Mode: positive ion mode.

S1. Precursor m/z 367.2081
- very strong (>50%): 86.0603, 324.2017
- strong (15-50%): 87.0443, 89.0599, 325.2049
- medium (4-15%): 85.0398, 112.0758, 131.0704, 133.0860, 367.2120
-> Neutral losses: HNCO to 324.2017. By mass alone: 89.0599 C4H9O2+, 87.0443 C4H7O2+, 86.0603 C4H8NO+. Formula: undetermined. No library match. Eluted at 97 s.

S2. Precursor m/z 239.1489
- very strong (>50%): 89.0599 [C4H9O2+]
- strong (15-50%): 133.0860, 217.0387
- medium (4-15%): 59.0497 [C3H7O+], 105.0336 [C7H5O+], 163.0755, 195.1227 [C8H19O5+ loss of C2H4O], 199.0278, 235.0493, 239.1492 [precursor]
-> Likely pentaethylene glycol, OCCOCCOCCOCCOCCO (C10H22O6, [M+H]+). Likely class: Organooxygen compounds. (p = 0.81). Eluted at 98 s.
Possible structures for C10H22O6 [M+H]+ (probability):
pentaethylene glycol, OCCOCCOCCOCCOCCO: 0.81
not listed: 0.19

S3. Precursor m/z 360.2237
- very strong (>50%): 87.0442 [C4H7O2+]
- strong (15-50%): 131.0704 [C6H11O3+]
- medium (4-15%): 89.0598 [C4H9O2+], 113.0597 [C6H9O2+], 163.0755 [C10H11O2+], 175.0968 [C8H15O4+], 181.0496 [C9H9O4+], 219.1229, 307.1750 [C14H27O7+ loss of 2 H2O + NH3]
-> Tentative composition C14H34NO9+. (p = 0.58). Eluted at 98 s.

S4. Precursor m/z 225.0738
- very strong (>50%): 225.0739 [precursor]
- medium (4-15%): 93.0700 [C7H9+], 95.0493 [C6H7O+], 99.0442 [C5H7O2+], 112.0396, 121.0648 [C8H9O+], 149.0961, 161.0964, 165.0549 [C9H9O3+ loss of H5NaO2], 207.1379
-> Likely formula C9H14O5 ([M+Na]+, ion C9H14NaO5+). This scan alone may not settle the call. (p = 0.72). Eluted at 97 s.

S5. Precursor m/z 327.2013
- very strong (>50%): 89.0599 [C4H9O2+], 133.0860
- strong (15-50%): 283.1750 [C12H27O7+ loss of C2H4O]
- medium (4-15%): 87.0442 [C4H7O2+], 103.0391 [C4H7O3+], 177.1123 [C8H17O4+], 327.2046 [precursor]
-> Tentatively heptaethylene glycol, OCCOCCOCCOCCOCCOCCOCCO (C14H30O8, [M+H]+). (p = 0.58). Eluted at 96 s.
Possible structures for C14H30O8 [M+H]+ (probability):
heptaethylene glycol, OCCOCCOCCOCCOCCOCCOCCO: 0.58
not listed: 0.42

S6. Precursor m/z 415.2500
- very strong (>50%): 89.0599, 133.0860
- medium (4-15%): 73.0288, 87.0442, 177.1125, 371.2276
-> By mass alone: 89.0599 C4H9O2+, 87.0442 C4H7O2+, 73.0288 C3H5O2+. Formula candidates: C22H39O5S+ (score 0.50, explains 90%). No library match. Eluted at 97 s.

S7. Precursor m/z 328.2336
- very strong (>50%): 89.0599 [C4H9O2+], 133.0860, 283.1749 [C12H27O7+ loss of C2H7N]
- strong (15-50%): 177.1123 [C8H17O4+]
- medium (4-15%): 90.0631, 134.0894, 284.1784, 328.2344 [precursor]
-> Tentatively CCOCCOCCOCCOCCOCCOCCO (C14H30O7, [M+NH4]+). Likely class: Organooxygen compounds. (p = 0.63). Eluted at 93 s.
Possible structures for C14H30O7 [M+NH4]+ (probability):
CCOCCOCCOCCOCCOCCOCCO: 0.63
not listed: 0.37

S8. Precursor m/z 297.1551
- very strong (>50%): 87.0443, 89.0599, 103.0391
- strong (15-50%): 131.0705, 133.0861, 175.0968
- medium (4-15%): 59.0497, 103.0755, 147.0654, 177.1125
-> Reads as magnesium adduct ion (MgC17H23NO2+). (p = 0.78). Eluted at 95 s.

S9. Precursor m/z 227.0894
- very strong (>50%): 227.0893 [precursor]
- strong (15-50%): 109.0649 [C7H9O+], 183.1017
- medium (4-15%): 126.0550, 149.0599 [C9H9O2+ loss of H7NaO3], 149.0967, 151.0756 [C9H11O2+ loss of H5NaO3], 163.9403, 165.0914, 193.0860
-> Likely formula C9H16O5 ([M+Na]+, ion C9H16NaO5+). Another ion of the same compound would help confirm this. (p = 0.92). Eluted at 90 s.

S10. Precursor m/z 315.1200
- very strong (>50%): 149.0600 [C9H9O2+]
- strong (15-50%): 87.0443 [C4H7O2+], 105.0337 [C7H5O+ benzoyl]
- medium (4-15%): 85.0287 [C4H5O2+], 102.0915, 137.0599 [C8H9O2+], 150.0634, 175.0968
-> Likely Diethylene glycol dibenzoate, O=C(OCCOCCOC(=O)c1ccccc1)c1ccccc1 (C18H18O5, [M+H]+). This scan alone may not settle the call. (p = 0.71). Eluted at 98 s.
Possible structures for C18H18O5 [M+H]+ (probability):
Diethylene glycol dibenzoate, O=C(OCCOCCOC(=O)c1ccccc1)c1ccccc1: 0.71
not listed: 0.29

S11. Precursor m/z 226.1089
- very strong (>50%): 226.1087 [precursor]
- strong (15-50%): 95.0493 [C6H7O+], 99.0441 [C5H7O2+], 109.0650 [C7H9O+], 123.0803 [C8H11O+], 126.0550 [C6H8NO2+], 149.0962 [C10H13O+ loss of CH3NO3], 151.0757 [C9H11O2+ loss of C2H5NO2], 207.0998
- medium (4-15%): 107.0857 [C8H11+]
-> Tentative composition C11H16NO4+. This scan alone may not settle the call. (p = 0.73). Eluted at 90 s.

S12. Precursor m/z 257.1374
- very strong (>50%): 89.0599 [C4H9O2+], 133.0861, 239.1489
- strong (15-50%): 223.0968 [C12H15O4+ loss of CH6O], 241.1075 [C12H17O5+ loss of CH4], 257.1363 [precursor]
- medium (4-15%): 95.0493 [C6H7O+], 99.0443 [C5H7O2+], 114.0666, 183.0999
-> The ion is C13H21O5+. This scan alone may not settle the call. (p = 0.94). Eluted at 95 s.

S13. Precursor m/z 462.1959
- very strong (>50%): 129.0547 [C6H9O3+]
- strong (15-50%): 69.0340 [C4H5O+], 81.0339 [C5H5O+], 89.0598 [C4H9O2+], 99.0442 [C5H7O2+], 139.0388 [C7H7O3+], 167.0709 [C9H11O3+], 205.0870 [C12H13O3+], 235.0974 [C13H15O4+], 265.1063 [C14H17O5+]
-> Likely formula C20H28O11 ([M+NH4]+, ion C20H32NO11+). (p = 0.78). Eluted at 90 s.

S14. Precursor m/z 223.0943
- very strong (>50%): 223.0945 [precursor]
- medium (4-15%): 58.0657, 73.0287 [C3H5O2+], 89.0599 [C4H9O2+], 93.0700 [C7H9+], 119.0492 [C8H7O+], 165.0548
- weak (<4%): 113.9637, 121.0649 [C8H9O+], 178.1226
-> Tentative composition C10H16NaO4+. (p = 0.59). Eluted at 94 s.

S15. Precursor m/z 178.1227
- very strong (>50%): 178.1228 [precursor]
- strong (15-50%): 58.0657 [C3H8N+], 119.0493 [C8H7O+ loss of C3H9N]
- medium (4-15%): 73.0288, 73.0651 [C4H9O+], 89.0599, 91.0543 [C7H7+ loss of C4H9NO], 117.0911, 120.0526, 149.0125
-> Likely formula C11H16NO ([M]+, ion C11H16NO+). (p = 0.81). Eluted at 91 s.
Possible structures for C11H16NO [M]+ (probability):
trimethyl(phenacyl)azanium, C[N+](C)(C)CC(=O)c1ccccc1: 0.51
not listed: 0.49

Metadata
Sample origin: Homo sapiens
MS platform: Q Exactive
Material: feces
Extract: ethanol-water (9:1)
Method: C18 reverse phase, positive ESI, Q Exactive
Time: day 6
MassIVE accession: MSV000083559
